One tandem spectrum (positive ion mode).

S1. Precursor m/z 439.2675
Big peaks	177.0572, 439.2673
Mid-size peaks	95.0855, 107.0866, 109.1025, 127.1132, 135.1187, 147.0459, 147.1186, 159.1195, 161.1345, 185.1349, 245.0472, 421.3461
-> Tentative composition C24H39O7+. Eluted at 4.4 min.

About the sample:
Organism or sample type: Zea mays
Mass spectrometer: Q-Exactive
Preparation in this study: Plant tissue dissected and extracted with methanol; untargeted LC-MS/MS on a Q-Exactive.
Extract: methanol
Material: corn plant tissue
Treatment: untreated control
Data set: Corn-Bacillus Interaction V
